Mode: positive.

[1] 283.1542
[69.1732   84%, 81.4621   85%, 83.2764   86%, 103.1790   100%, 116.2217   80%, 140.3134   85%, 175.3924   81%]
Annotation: Ion formula C15H23O5+; adduct and structure open. Possibly formed in the source. Much of the strong signal is not assigned to this ion. The spectrum may be mixed. Retention 12.9 min. Energy setting: 30.

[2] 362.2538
[88.1116   52% C5H14N+, 92.0273   45%, 97.0646   100% C6H9O+, 99.0439   82% C5H7O2+, 107.0193   44%]
Annotation: Ion formula C18H36NO6+; adduct and structure open. This scan alone may not settle the call. Confidence 0.91. The spectrum may be mixed. Retention 12.9 min. Energy setting: 30.

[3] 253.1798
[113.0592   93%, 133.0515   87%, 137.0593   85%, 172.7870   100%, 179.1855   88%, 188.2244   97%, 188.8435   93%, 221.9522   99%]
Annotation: Ion formula C15H25O3+; adduct and structure open. This scan alone may not settle the call. Much of the strong signal is not assigned to this ion. The spectrum may be mixed. Retention 12.9 min. Energy setting: 30.

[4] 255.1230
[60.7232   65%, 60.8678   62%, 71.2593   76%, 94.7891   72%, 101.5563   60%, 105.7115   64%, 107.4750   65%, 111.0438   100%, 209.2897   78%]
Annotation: Tentative composition C13H19O5+. Another ion of the same compound would help confirm this. Much of the strong signal is not assigned to this ion. The spectrum may be mixed. Retention 12.9 min. Energy setting: 30.

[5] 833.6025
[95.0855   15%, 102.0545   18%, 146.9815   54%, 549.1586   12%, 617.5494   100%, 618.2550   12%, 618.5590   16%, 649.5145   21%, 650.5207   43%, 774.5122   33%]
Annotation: By mass alone: 102.0545 C4H8NO2+, 95.0855 C7H11+. No formula scored well. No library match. Retention 12.9 min. Energy setting: 30.

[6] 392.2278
[57.0700   11% C4H9+, 68.0084   4%, 71.0855   17% C5H11+, 86.9047   4%, 88.1117   23%, 90.0070   5%, 97.0644   9% C6H9O+, 99.0439   7% C5H7O2+, 113.0593   7% C6H9O2+, 115.8743   5%, 133.0689   5%, 149.0232   100% C8H5O3+, 150.0267   40%, 167.0346   16%]
Annotation: Tentative composition C18H34NO8+. This spectrum alone may not be enough to confirm it. Confidence 0.73. The spectrum may be mixed. Retention 12.9 min. Energy setting: 30.

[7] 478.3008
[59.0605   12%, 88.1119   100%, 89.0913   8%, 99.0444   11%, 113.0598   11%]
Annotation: By mass alone: 113.0598 C6H9O2+, 88.1119 C5H14N+, 59.0605 C2H7N2+. No formula scored well. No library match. The spectrum may be mixed. Retention 12.9 min. Energy setting: 30.

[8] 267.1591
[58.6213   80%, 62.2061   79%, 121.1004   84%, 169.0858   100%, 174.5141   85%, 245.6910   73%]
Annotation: Ion formula C15H23O4+; adduct and structure open. This scan alone may not settle the call. Much of the strong signal is not assigned to this ion. Retention 12.9 min. Energy setting: 30.

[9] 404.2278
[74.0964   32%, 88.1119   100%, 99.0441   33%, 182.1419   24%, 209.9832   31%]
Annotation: By mass alone: 99.0441 C5H7O2+, 88.1119 C5H14N+, 74.0964 C4H12N+. No formula scored well. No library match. The spectrum may be mixed. Retention 12.9 min. Energy setting: 30.

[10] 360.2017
[88.1120   100% C5H14N+, 99.0431   42% C5H7O2+, 196.2893   34%, 302.2411   37%]
Annotation: Tentative composition C17H30NO7+. Another ion of the same compound would help confirm this. Confidence 0.85. The spectrum may be mixed. Retention 12.9 min. Energy setting: 30.

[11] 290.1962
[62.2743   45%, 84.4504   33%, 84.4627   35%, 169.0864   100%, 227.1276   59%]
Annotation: Tentative composition C14H28NO5+. This scan alone may not settle the call. Much of the strong signal is not assigned to this ion. The spectrum may be mixed. Retention 12.9 min. Energy setting: 30.

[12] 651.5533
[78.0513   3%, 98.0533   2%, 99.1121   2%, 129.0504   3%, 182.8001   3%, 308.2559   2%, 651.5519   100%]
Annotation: Tentative composition C38H76NaO6+. Another ion of the same compound would help confirm this. Retention 12.9 min. Energy setting: 30.

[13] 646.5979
[97.1011   100% C7H13+, 111.0806   66% C7H11O+, 111.1165   95% C8H15+, 329.8008   70%]
Annotation: Tentative composition C38H80NO6+. Another ion of the same compound would help confirm this. Confidence 0.74. Retention 12.9 min. Energy setting: 30.

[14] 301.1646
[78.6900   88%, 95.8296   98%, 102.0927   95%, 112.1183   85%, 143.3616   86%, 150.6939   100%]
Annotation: Tentative composition C15H25O6+. Another ion of the same compound would help confirm this. Much of the strong signal is not assigned to this ion. Retention 12.9 min. Energy setting: 30.

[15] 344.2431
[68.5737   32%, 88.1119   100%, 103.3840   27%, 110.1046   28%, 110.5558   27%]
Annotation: Tentative composition C18H34NO5+. This scan alone may not settle the call. Much of the strong signal is not assigned to this ion. The spectrum may be mixed. Retention 12.9 min. Energy setting: 30.

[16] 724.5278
[173.4305   42%, 274.1554   43% C13H25NO3P+, 333.2413   100% C21H33O3+]
Annotation: Ion formula C41H75NO7P+; adduct and structure open. Likely class: Glycerophospholipids. This scan alone may not settle the call. Confidence 0.98. Retention 12.9 min. Energy setting: 30.

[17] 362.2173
[55.0542   17% C4H7+, 57.0333   18% C3H5O+, 59.0491   15% C3H7O+, 59.0604   28%, 60.0806   19%, 69.0697   18% C5H9+, 71.0492   18% C4H7O+, 73.0648   17% C4H9O+, 74.0963   65%, 85.0645   18% C5H9O+, 88.1119   80%, 95.0855   29% C7H11+, 97.0646   81% C6H9O+, 99.0439   100% C5H7O2+, 99.0804   16% C6H11O+, 101.0594   49% C5H9O2+, 102.1277   14%, 104.9918   22%, 109.0648   15% C7H9O+, 109.1011   12% C8H13+, 111.0803   34% C7H11O+, 113.0595   64% C6H9O2+, 115.0753   44% C6H11O2+, 121.1011   14% C9H13+, 123.0801   36% C8H11O+, 131.0703   20% C6H11O3+, 157.0853   24% C8H13O3+, 169.0860   19% C9H13O3+]
Annotation: Tentative composition C17H32NO7+. Confidence 0.59. Retention 12.9 min. Energy setting: 30.

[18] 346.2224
[88.1118   100% C5H14N+, 102.1281   86% C6H16N+, 183.2167   86%, 221.2665   72%, 286.2380   76%]
Annotation: Tentative composition C17H32NO6+. This scan alone may not settle the call. Confidence 0.88. Retention 12.9 min. Energy setting: 30.

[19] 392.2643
[51.9121   4%, 55.0541   5% C4H7+, 57.0699   10% C4H9+, 71.0856   15% C5H11+, 88.1121   17% C5H14N+, 97.0648   6% C6H9O+, 103.1066   4%, 113.0597   7% C6H9O2+, 114.9697   5%, 149.0233   100% C8H5O3+, 150.0260   36%, 161.0963   5% C11H13O+, 167.0341   9% C8H7O4+]
Annotation: Tentative composition C19H38NO7+. Another ion of the same compound would help confirm this. Confidence 0.77. The spectrum may be mixed. Retention 12.9 min. Energy setting: 30.

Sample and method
Sample origin: Caenorhabditis elegans
Acquired on: Thermo Orbitrap ID-X Tribrid
Method: positive mode lipidomics, C18
Time: day 1 adult
Medium: NGM plates with OP50, 51 mM NaCl
Material: whole worms (day 1 adults)
Genotype: osm-8(dr170) mutant
Run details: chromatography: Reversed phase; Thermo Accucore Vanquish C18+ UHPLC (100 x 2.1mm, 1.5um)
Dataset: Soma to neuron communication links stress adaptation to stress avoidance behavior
